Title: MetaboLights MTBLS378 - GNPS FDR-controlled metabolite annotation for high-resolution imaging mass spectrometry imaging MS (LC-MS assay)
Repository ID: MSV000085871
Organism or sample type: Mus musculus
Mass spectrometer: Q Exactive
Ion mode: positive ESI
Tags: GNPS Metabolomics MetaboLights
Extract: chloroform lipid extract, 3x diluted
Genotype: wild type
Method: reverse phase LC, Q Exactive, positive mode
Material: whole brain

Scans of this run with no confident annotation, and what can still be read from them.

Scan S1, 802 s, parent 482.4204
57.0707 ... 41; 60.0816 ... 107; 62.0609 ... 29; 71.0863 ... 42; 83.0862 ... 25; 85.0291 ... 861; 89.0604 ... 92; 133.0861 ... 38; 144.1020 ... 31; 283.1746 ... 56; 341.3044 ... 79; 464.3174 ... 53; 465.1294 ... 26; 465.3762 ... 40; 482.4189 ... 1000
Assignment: Tentative formulas, best first: C29H56NO4+, score 0.83. Assuming C29H56NO4+: fragment formulas: 85.0291 C4H5O2+, 71.0863 C5H11+, 60.0816 C3H10N+, 57.0707 C4H9+. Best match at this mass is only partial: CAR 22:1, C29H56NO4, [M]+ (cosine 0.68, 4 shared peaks).

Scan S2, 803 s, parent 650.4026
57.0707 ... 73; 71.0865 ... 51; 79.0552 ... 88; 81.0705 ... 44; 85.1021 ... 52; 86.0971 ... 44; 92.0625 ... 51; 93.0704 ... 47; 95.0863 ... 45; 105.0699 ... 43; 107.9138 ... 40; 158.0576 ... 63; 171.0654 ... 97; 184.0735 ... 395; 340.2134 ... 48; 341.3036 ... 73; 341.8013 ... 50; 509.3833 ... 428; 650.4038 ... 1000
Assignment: Best ion formula, uncertain: C32H61NO10P+.
Fragment ions: 57.0707 C4H9+; 71.0865 C5H11+; 79.0552 C6H7+; 81.0705 C6H9+; 85.1021 C6H13+; 86.0971 C5H12N+; 93.0704 C7H9+; 95.0863 C7H11+; 105.0699 C8H9+; 158.0576 C3H13NO4P+; 171.0654 C8H11O4+; 340.2134 C18H30NO5+; 650.4038 C32H61NO10P+ precursor

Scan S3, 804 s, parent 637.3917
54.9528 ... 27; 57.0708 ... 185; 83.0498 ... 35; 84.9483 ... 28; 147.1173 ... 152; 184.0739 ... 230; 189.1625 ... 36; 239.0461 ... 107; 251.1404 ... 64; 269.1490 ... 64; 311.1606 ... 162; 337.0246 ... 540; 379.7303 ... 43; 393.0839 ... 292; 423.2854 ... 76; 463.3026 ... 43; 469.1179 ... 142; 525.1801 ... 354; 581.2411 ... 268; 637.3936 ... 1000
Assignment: By mass alone: 147.1173 C11H15+, 83.0498 C5H7O+, 57.0708 C4H9+.
